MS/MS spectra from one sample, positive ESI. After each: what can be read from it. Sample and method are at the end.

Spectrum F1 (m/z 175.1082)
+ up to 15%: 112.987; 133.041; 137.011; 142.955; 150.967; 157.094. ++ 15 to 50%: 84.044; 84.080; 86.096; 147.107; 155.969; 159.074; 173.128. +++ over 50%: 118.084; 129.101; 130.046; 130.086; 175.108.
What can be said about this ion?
The ion is C7H15N2O3+. This scan alone may not settle the call. It comes off at 31 s.

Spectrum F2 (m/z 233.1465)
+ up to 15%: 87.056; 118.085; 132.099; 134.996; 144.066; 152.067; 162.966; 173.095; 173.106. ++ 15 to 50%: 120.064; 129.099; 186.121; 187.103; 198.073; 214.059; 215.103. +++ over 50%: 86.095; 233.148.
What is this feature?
Low-mass fragments fit 120.064 C4H10NO3+, 118.085 C5H12NO2+, 86.095 C5H12N+. Commonly read as 86.095 (leucine or isoleucine immonium), though other structures fit. It comes off at 34 s.

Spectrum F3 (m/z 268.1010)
+ up to 15%: 119.035; 156.075 [C6H10N3O2+]; 237.080. ++ 15 to 50%: 137.044; 268.099. +++ over 50%: 136.060 [C4H10NO4+].
What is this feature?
Ion C10H14N5O4+, likely [M+H]+ of C10H13N5O4; structure open. This scan alone may not settle the call. It comes off at 35 s.
Candidates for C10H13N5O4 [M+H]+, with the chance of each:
- Adenosine, Nc1ncnc2c1ncn2C1OC(CO)C(O)C1O, p=29%
- 2-(6-aminopurin-9-yl)-5-methoxyoxolane-3,4-diol, COC1OC(n2cnc3c(N)ncnc32)C(O)C1O, p=5%
- 2-(hydroxymethyl)-5-(2-imino-1H-purin-9-yl)oxolane-3,4-diol, N=c1nc2c(c[nH]1)ncn2C1OC(CO)C(O)C1O, p=3%
- 2-(6-aminopurin-9-yl)oxane-3,4,5-triol, Nc1ncnc2c1ncn2C1OCC(O)C(O)C1O, p=3%
- Nc1nncc2c1ncn2C1OC(CO)C(O)C1O, p=3%
- something else, p=57%

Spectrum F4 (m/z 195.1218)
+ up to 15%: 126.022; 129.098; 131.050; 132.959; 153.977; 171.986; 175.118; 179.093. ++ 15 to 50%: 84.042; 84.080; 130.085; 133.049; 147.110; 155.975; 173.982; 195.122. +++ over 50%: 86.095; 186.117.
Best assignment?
Low-mass fragments fit 86.095 C5H12N+, 84.080 C5H10N+. Commonly read as 86.095 (leucine or isoleucine immonium), 84.080 (lysine or pipecolate immonium), though other structures fit. It comes off at 36 s.

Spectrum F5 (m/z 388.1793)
+ up to 15%: 84.047; 86.096; 187.107; 244.135; 371.228; 386.272. ++ 15 to 50%: 85.027 [C4H5O2+]; 91.038 [C3H7O3+]; 127.039 [C6H7O3+]; 129.100; 145.049 [C6H9O4+]; 147.114; 182.076; 209.100 [C8H17O6+]; 260.196; 386.156; 388.185 [C14H30NO11+ (precursor)]. +++ over 50%: 163.058 [C6H11O5+].
Annotation?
Best ion formula, uncertain: C14H30NO11+. This scan alone may not settle the call. It comes off at 40 s.
Candidates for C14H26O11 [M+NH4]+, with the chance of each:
- CCOC1OC(CO)C(O)C(O)C1OC1OC(CO)C(O)C(O)C1O, p=10%
- CCOC1OC(COC2OC(CO)C(O)C(O)C2O)C(O)C(O)C1O, p=8%
- Cellulose, microcrystalline, COC1OC(CO)C(OC2OC(CO)C(OC)C(O)C2O)C(O)C1O, p=5%
- something else, p=77%

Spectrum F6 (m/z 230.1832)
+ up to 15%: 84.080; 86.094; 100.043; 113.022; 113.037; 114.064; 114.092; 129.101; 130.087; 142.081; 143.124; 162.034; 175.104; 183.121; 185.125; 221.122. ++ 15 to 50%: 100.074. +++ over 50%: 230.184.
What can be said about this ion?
Neutral losses: C2H7N to 185.125. Low-mass fragments fit 84.080 C5H10N+. Commonly read as 84.080 (lysine or pipecolate immonium), though other structures fit. It comes off at 43 s.

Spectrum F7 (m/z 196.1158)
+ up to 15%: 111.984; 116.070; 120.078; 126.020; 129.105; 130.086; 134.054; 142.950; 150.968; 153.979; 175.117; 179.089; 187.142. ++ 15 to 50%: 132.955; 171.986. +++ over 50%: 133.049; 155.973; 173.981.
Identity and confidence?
Best ion formula, uncertain: C7H18NO5+. This scan alone may not settle the call. Some main peaks are unassigned, so the spectrum may be mixed. It comes off at 43 s.

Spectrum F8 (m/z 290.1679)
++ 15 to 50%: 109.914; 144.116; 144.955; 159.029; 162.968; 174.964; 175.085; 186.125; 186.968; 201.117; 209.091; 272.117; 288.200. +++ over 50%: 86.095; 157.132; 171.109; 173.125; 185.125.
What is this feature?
Best ion formula, uncertain: C12H24N3O5+. This scan alone may not settle the call. It comes off at 46 s.

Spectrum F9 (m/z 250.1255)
+ up to 15%: 87.055; 118.065 [C8H8N+]; 139.057; 144.064 [C6H10NO3+]; 187.074; 190.064; 219.130; 222.027; 222.095 [C8H16NO6+]. ++ 15 to 50%: 126.053 [C6H8NO2+]; 129.101; 137.041; 150.055 [C8H8NO2+]; 168.065 [C8H10NO3+]. +++ over 50%: 136.060 [C4H10NO4+]; 138.051; 186.070; 204.083.
Identity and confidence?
Tentatively CCOC1OC(CO)C(O)C(O)C1NC(C)=O (C10H19NO6, [M+H]+). Class: Organooxygen compounds. This scan alone may not settle the call. It comes off at 46 s.
Candidates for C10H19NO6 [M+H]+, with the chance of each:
- CCOC1OC(CO)C(O)C(O)C1NC(C)=O, p=52%
- something else, p=48%

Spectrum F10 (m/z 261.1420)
+ up to 15%: 129.100; 130.082; 140.002; 147.111 [C6H15N2O2+]; 156.074; 170.998; 177.004; 195.015; 197.130 [C10H17N2O2+]; 198.148; 245.129; 253.294. ++ 15 to 50%: 98.974; 143.118 [C7H15N2O+]; 148.057; 171.111 [C8H15N2O2+]. +++ over 50%: 86.096 [C5H12N+]; 261.142 [C11H21N2O5+ (precursor)].
Which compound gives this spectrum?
Ion C11H21N2O5+, likely [M+H]+ of C11H20N2O5; structure open. Class: Carboxylic acids and derivatives. This scan alone may not settle the call. It comes off at 48 s.

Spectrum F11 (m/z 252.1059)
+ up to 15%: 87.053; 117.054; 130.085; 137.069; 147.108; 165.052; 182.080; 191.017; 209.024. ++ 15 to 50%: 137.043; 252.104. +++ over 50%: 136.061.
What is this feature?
Formula candidates: C9H18NO7+ (55% of fragment height). Low-mass fragments fit 117.054 C5H9O3+. It comes off at 48 s.

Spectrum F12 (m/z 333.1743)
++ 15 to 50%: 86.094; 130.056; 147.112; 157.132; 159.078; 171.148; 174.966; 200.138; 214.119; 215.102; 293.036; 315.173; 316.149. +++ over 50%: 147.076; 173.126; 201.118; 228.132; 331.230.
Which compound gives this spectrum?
Neutral losses: NH3 to 316.149. It comes off at 49 s.

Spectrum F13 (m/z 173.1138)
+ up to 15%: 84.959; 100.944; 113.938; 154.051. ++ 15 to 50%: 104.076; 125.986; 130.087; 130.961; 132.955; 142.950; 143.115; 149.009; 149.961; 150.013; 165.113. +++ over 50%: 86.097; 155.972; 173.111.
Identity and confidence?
Unassigned. It comes off at 50 s.

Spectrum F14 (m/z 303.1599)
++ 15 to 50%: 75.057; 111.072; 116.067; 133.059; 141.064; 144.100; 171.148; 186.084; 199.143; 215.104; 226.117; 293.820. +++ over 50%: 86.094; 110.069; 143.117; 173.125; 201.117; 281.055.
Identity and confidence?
Low-mass fragments fit 75.057 C2H7N2O+. It comes off at 50 s.

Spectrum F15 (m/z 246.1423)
++ 15 to 50%: 84.044 [C4H6NO+]; 84.082; 86.097 [C5H12N+]; 130.097 [C5H12N3O+]; 132.101 [C6H14NO2+]; 136.076 [C8H10NO+]; 141.100 [C7H13N2O+]; 166.082 [C4H12N3O4+]; 175.110; 187.104; 200.138 [C9H18N3O2+]; 204.976; 212.089; 213.091; 228.132 [C10H18N3O3+]. +++ over 50%: 186.109; 229.116 [C10H17N2O4+]; 246.142 [C10H20N3O4+ (precursor)].
What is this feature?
[M+H]+ of C10H19N3O4; a weak lead is Asparaginyl-Isoleucine, CCC(C)C(NC(=O)C(N)CC(N)=O)C(=O)O or something close to it. This scan alone may not settle the call. It comes off at 67 s.
Candidates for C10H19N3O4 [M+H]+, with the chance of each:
- Asparaginyl-Isoleucine, CCC(C)C(NC(=O)C(N)CC(N)=O)C(=O)O, p=65%
- Asn-Leu, CC(C)CC(NC(=O)C(N)CC(N)=O)C(=O)O, p=4%
- something else, p=31%

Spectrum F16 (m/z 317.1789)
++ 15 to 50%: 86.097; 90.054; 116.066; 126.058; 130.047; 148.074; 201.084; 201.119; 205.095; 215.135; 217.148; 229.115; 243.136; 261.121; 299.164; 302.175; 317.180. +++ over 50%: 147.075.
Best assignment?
Best ion formula, uncertain: C13H25N4O5+. This scan alone may not settle the call. It comes off at 67 s.

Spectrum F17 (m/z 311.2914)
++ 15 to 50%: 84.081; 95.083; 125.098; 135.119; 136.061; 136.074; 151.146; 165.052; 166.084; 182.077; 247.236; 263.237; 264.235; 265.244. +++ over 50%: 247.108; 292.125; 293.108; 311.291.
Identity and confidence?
Low-mass fragments fit 84.081 C5H10N+. Commonly read as 84.081 (lysine or pipecolate immonium), though other structures fit. It comes off at 69 s.

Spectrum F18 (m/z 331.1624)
+ up to 15%: 126.056 [C6H8NO2+]; 129.101 [C6H13N2O+]; 130.047; 157.134 [C8H17N2O+]; 173.125; 185.122; 197.040; 200.139; 201.119; 217.075 [C15H9N2+]; 221.114; 252.098; 302.149; 323.126. ++ 15 to 50%: 147.077 [C5H11N2O3+]; 199.138. +++ over 50%: 120.078; 166.084 [C9H12NO2+].
Identity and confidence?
Best ion formula, uncertain: C18H23N2O4+. This scan alone may not settle the call. It comes off at 69 s.

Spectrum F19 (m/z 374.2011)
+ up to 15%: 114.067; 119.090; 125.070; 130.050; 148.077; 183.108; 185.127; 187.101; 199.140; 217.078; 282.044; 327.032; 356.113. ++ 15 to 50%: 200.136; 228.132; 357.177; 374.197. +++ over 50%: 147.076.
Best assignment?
Neutral losses: NH3 to 357.177. It comes off at 70 s.

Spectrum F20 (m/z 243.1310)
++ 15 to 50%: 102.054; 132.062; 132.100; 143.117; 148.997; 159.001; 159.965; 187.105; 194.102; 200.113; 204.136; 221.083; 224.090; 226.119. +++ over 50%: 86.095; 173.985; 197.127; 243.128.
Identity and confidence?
Neutral losses: CH2O2 to 197.127. Low-mass fragments fit 102.054 C4H8NO2+, 86.095 C5H12N+. Commonly read as 86.095 (leucine or isoleucine immonium), though other structures fit. It comes off at 89 s.

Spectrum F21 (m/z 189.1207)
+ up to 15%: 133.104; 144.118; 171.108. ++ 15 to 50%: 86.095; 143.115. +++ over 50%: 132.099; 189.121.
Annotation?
Neutral losses: CH2O2 to 143.115. Low-mass fragments fit 86.095 C5H12N+. Commonly read as 86.095 (leucine or isoleucine immonium), though other structures fit. It comes off at 90 s.

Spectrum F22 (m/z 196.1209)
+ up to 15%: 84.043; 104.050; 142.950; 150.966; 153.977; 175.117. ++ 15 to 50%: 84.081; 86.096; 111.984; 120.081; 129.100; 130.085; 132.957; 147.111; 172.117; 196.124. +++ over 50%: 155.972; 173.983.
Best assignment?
Low-mass fragments fit 86.096 C5H12N+. Commonly read as 86.096 (leucine or isoleucine immonium), though other structures fit. It comes off at 94 s.

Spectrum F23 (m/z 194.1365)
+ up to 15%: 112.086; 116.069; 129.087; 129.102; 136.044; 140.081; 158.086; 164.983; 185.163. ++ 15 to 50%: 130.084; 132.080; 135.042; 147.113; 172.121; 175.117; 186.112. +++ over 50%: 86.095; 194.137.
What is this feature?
Best ion formula, uncertain: C11H17N2O+. The selected precursor is its M+1 isotope peak. It comes off at 94 s.

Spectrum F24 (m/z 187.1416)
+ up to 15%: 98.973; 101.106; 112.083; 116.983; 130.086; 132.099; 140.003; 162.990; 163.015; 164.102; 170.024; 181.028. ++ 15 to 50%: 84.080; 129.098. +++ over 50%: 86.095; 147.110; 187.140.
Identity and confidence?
Low-mass fragments fit 86.095 C5H12N+, 84.080 C5H10N+. Commonly read as 86.095 (leucine or isoleucine immonium), 84.080 (lysine or pipecolate immonium), though other structures fit. It comes off at 96 s.

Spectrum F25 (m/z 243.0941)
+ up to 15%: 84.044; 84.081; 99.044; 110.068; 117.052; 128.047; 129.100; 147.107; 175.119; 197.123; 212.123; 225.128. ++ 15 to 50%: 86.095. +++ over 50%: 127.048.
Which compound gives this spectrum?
Low-mass fragments fit 86.095 C5H12N+, 84.081 C5H10N+. Commonly read as 86.095 (leucine or isoleucine immonium), though other structures fit. It comes off at 97 s.

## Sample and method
Organism or sample type: Mus musculus
Acquired on: maXis
Study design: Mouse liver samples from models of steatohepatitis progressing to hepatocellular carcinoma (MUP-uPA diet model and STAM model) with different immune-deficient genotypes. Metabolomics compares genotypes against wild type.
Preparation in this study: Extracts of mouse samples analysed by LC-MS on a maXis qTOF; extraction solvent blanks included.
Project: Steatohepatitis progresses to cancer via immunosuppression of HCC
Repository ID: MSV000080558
